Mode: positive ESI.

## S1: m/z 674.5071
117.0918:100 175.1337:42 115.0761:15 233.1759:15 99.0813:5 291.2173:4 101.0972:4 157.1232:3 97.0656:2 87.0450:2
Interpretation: Likely PPG (11), CC(O)COC(C)COC(C)COC(C)COC(C)COC(C)COC(C)COC(C)COC(C)COC(C)COC(C)CO (C33H68O12, [M+NH4]+). Likely class: Organooxygen compounds. (p = 0.71). Retention time: 6.7 min.
Ranked candidates for C33H68O12 [M+NH4]+: PPG (11), CC(O)COC(C)COC(C)COC(C)COC(C)COC(C)COC(C)COC(C)COC(C)COC(C)COC(C)CO: 0.71 | something else: 0.29
Annotated peaks: 291.2173 C15H31O5+ | 233.1759 C12H25O4+ | 175.1337 C9H19O3+ | 117.0918 C6H13O2+ | 115.0761 C6H11O2+ | 99.0813 C6H11O+

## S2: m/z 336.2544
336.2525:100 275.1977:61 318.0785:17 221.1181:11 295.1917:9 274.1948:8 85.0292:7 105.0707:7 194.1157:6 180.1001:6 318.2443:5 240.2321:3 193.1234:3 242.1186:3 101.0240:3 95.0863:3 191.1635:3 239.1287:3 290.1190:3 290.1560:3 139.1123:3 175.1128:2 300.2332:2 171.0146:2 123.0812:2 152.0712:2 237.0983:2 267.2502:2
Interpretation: By mass alone: 105.0707 C8H9+, 85.0292 C4H5O2+. No confident formula. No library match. Retention time: 6.7 min.

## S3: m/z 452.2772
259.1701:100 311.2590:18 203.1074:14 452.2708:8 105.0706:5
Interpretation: Precursor loses C2H8NO4P to 311.2590. Candidate ion formulas, none certain: C21H43NO7P+ (100% of fragment height). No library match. Retention time: 6.8 min.

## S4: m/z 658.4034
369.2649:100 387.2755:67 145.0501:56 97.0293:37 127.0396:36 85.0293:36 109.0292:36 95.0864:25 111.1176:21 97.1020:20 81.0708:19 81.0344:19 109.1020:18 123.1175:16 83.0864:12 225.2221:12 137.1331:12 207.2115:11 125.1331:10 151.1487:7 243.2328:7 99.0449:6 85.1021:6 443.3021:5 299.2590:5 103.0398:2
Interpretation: C30H60NO14+; most likely C30H56O14 as [M+NH4]+. No structure assigned. (p = 0.95). Retention time: 6.9 min.
Annotated peaks: 387.2755 C21H39O6+ | 299.2590 C18H35O3+ | 243.2328 C15H31O2+ | 225.2221 C15H29O+ | 207.2115 C15H27+ | 151.1487 C11H19+ | 145.0501 C6H9O4+ | 137.1331 C10H17+ | 127.0396 C6H7O3+ | 125.1331 C9H17+ | 123.1175 C9H15+ | 111.1176 C8H15+ | 109.1020 C8H13+ | 109.0292 C6H5O2+ | 99.0449 C5H7O2+ | 97.1020 C7H13+ | 97.0293 C5H5O2+ | 95.0864 C7H11+ | 85.1021 C6H13+ | 85.0293 C4H5O2+ | 83.0864 C6H11+ | 81.0708 C6H9+ | 81.0344 C5H5O+

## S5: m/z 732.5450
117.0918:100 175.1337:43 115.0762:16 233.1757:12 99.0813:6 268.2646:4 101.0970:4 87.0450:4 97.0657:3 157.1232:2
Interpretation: Candidate ion formulas, none certain: C43H74NO8+ (90% of fragment height). The first would be C43H73NO8 as [M+H]+. If C43H74NO8+: assigned ions: 233.1757 C12H25O4+, 175.1337 C9H19O3+, 117.0918 C6H13O2+, 115.0762 C6H11O2+, 99.0813 C6H11O+. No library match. Retention time: 6.9 min.

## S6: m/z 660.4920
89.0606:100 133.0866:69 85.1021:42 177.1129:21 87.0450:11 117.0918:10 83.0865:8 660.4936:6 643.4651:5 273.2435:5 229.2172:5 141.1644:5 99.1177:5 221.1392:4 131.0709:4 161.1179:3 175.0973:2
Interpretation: Tentatively CCCCCCCCCCOCCOCCOCCOCCOCCOCCOCCOCCOCCOCCOCCO or a related isomer (C32H66O12, [M+NH4]+). Likely class: Organooxygen compounds. (p = 0.59). Retention time: 7.0 min.
Ranked candidates for C32H66O12 [M+NH4]+: CCCCCCCCCCOCCOCCOCCOCCOCCOCCOCCOCCOCCOCCOCCO: 0.59 | something else: 0.41
Annotated peaks: 660.4936 C32H70NO12+ precursor | 643.4651 C32H67O12+ | 273.2435 C16H33O3+ | 229.2172 C14H29O2+ | 177.1129 C8H17O4+ | 141.1644 C10H21+ | 133.0866 C6H13O3+ | 117.0918 C6H13O2+ | 99.1177 C7H15+ | 89.0606 C4H9O2+ | 87.0450 C4H7O2+ | 85.1021 C6H13+ | 83.0865 C6H11+

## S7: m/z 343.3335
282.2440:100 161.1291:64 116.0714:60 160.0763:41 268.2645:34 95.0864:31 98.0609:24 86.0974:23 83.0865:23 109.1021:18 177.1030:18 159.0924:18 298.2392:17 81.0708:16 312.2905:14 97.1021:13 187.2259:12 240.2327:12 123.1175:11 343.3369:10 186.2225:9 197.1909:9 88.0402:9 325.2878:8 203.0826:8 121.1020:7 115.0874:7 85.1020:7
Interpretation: Precursor loses CH5N to 312.2905. Candidate ion formulas, none certain: C20H43N2O2+ (82% of fragment height). The first would be C20H42N2O2 as [M+H]+. If C20H43N2O2+: assigned ions: 312.2905 C19H38NO2+, 268.2645 C17H34NO+, 240.2327 C15H30NO+, 197.1909 C13H25O+, 186.2225 C12H28N+, 161.1291 C7H17N2O2+, 123.1175 C9H15+, 121.1020 C9H13+, 116.0714 C5H10NO2+, 115.0874 C5H11N2O+, 109.1021 C8H13+, 98.0609 C5H8NO+, 97.1021 C7H13+, 95.0864 C7H11+, 88.0402 C3H6NO2+, 86.0974 C5H12N+, 85.1020 C6H13+, 83.0865 C6H11+, 81.0708 C6H9+. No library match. Retention time: 7.0 min.

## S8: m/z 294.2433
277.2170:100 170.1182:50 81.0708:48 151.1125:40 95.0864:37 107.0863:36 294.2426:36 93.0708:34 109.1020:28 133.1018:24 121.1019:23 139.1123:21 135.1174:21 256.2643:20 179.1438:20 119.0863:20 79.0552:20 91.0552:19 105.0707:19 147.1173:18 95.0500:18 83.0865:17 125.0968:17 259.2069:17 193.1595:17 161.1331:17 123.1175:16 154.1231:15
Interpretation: A weak lead: FA 18:3;O amide, C18H31NO2, [M+H]+. (p = 0.79). Retention time: 7.1 min.
Annotated peaks: 294.2426 C18H32NO2+ precursor | 277.2170 C18H29O2+ | 259.2069 C18H27O+ | 193.1595 C13H21O+ | 179.1438 C12H19O+ | 170.1182 C9H16NO2+ | 161.1331 C12H17+ | 154.1231 C9H16NO+ | 151.1125 C10H15O+ | 147.1173 C11H15+ | 139.1123 C9H15O+ | 135.1174 C10H15+ | 133.1018 C10H13+ | 125.0968 C8H13O+ | 123.1175 C9H15+ | 121.1019 C9H13+ | 119.0863 C9H11+ | 109.1020 C8H13+ | 107.0863 C8H11+ | 105.0707 C8H9+ | 95.0864 C7H11+ | 95.0500 C6H7O+ | 93.0708 C7H9+ | 91.0552 C7H7+ | 83.0865 C6H11+ | 81.0708 C6H9+ | 79.0552 C6H7+

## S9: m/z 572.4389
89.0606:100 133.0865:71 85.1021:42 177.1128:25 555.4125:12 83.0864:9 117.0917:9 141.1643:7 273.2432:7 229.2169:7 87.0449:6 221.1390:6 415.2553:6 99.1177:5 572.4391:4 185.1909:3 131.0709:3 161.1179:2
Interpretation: Tentatively CCCCCCCCCCOCCOCCOCCOCCOCCOCCOCCOCCOCCO or a related isomer (C28H58O10, [M+NH4]+). Likely class: Organooxygen compounds. (p = 0.52). Retention time: 7.1 min.
Ranked candidates for C28H58O10 [M+NH4]+: CCCCCCCCCCOCCOCCOCCOCCOCCOCCOCCOCCOCCO: 0.52 | CC(C)CCCCCCCOCCOCCOCCOCCOCCOCCOCCOCCOCCO: 0.04 | something else: 0.44
Annotated peaks: 572.4391 C28H62NO10+ precursor | 555.4125 C28H59O10+ | 415.2553 C18H39O10+ | 273.2432 C16H33O3+ | 229.2169 C14H29O2+ | 221.1390 C10H21O5+ | 177.1128 C8H17O4+ | 141.1643 C10H21+ | 133.0865 C6H13O3+ | 117.0917 C6H13O2+ | 99.1177 C7H15+ | 89.0606 C4H9O2+ | 87.0449 C4H7O2+ | 85.1021 C6H13+ | 83.0864 C6H11+

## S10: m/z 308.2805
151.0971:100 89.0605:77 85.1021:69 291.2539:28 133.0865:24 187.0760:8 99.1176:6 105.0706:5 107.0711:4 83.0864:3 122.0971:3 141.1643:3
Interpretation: Tentatively 2-[2-(2-decoxyethoxy)ethoxy]ethanol, CCCCCCCCCCOCCOCCOCCO or a related isomer (C16H34O4, [M+NH4]+). Likely class: Organooxygen compounds. (p = 0.56). Retention time: 7.1 min.
Ranked candidates for C16H34O4 [M+NH4]+: 2-[2-(2-decoxyethoxy)ethoxy]ethanol, CCCCCCCCCCOCCOCCOCCO: 0.56 | 2-[2-[2-(8-methylnonoxy)ethoxy]ethoxy]ethanol, CC(C)CCCCCCCOCCOCCOCCO: 0.11 | something else: 0.33
Annotated peaks: 291.2539 C16H35O4+ | 151.0971 C6H15O4+ | 107.0711 C4H11O3+ | 105.0706 C8H9+ | 99.1176 C7H15+ | 85.1021 C6H13+

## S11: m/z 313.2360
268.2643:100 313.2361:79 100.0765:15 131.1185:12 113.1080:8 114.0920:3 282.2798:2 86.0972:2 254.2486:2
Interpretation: Ion formula C16H34NaO4+; adduct and structure open. Another ion of the same compound would help confirm this. Retention time: 7.1 min.

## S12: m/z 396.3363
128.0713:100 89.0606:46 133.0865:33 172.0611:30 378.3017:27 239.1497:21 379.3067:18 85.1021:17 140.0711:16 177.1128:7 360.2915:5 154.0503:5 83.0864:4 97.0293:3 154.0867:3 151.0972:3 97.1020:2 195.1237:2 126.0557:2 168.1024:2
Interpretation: By mass alone: 140.0711 C7H10NO2+, 133.0865 C6H13O3+, 128.0713 C6H10NO2+, 89.0606 C4H9O2+, 85.1021 C6H13+. No confident formula. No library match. Retention time: 7.2 min.

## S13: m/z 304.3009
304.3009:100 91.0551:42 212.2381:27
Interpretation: Benzododecinium, CCCCCCCCCCCC[N+](C)(C)Cc1ccccc1 or a close isomer (C21H38N, [M]+). Likely class: Benzene and substituted derivatives. (p = 0.97). Retention time: 7.2 min.
Ranked candidates for C21H38N [M]+: Benzododecinium, CCCCCCCCCCCC[N+](C)(C)Cc1ccccc1: 0.97 | something else: 0.03
Annotated peaks: 304.3009 C21H38N+ precursor | 212.2381 C14H30N+ | 91.0551 C7H7+

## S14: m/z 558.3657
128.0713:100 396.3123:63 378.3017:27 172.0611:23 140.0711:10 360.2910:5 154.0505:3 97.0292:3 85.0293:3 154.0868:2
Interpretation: Tentatively Epicoccamide, CC(CCCCCCCCCCCCCCOC1OC(CO)C(O)C(O)C1O)C(O)=C1C(=O)C(C)N(C)C1=O or a related isomer (C29H51NO9, [M+H]+). Likely class: Fatty Acyls. (p = 0.61). Retention time: 7.2 min.
Ranked candidates for C29H51NO9 [M+H]+: Epicoccamide, CC(CCCCCCCCCCCCCCOC1OC(CO)C(O)C(O)C1O)C(O)=C1C(=O)C(C)N(C)C1=O: 0.61 | something else: 0.39
Annotated peaks: 396.3123 C23H42NO4+ | 378.3017 C23H40NO3+ | 360.2910 C23H38NO2+ | 172.0611 C7H10NO4+ | 140.0711 C7H10NO2+ | 128.0713 C6H10NO2+

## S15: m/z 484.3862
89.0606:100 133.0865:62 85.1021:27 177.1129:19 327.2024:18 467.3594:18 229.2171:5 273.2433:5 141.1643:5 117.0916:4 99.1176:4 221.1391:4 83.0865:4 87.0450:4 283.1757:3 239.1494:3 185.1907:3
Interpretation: Tentatively CCCCCCCCCCOCCOCCOCCOCCOCCOCCOCCO or a related isomer (C24H50O8, [M+NH4]+). (p = 0.66). Retention time: 7.2 min.
Ranked candidates for C24H50O8 [M+NH4]+: CCCCCCCCCCOCCOCCOCCOCCOCCOCCOCCO: 0.66 | something else: 0.34
Annotated peaks: 467.3594 C24H51O8+ | 327.2024 C14H31O8+ | 229.2171 C14H29O2+ | 177.1129 C8H17O4+ | 141.1643 C10H21+ | 133.0865 C6H13O3+ | 117.0916 C6H13O2+ | 89.0606 C4H9O2+ | 85.1021 C6H13+

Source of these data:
The study covers: Epicoccum, Bacillus
Mass spectrometer: Q Exactive
Preparation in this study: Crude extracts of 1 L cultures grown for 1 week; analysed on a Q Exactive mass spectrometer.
Run details: material: crude extract of culture; time: 1 week
Study: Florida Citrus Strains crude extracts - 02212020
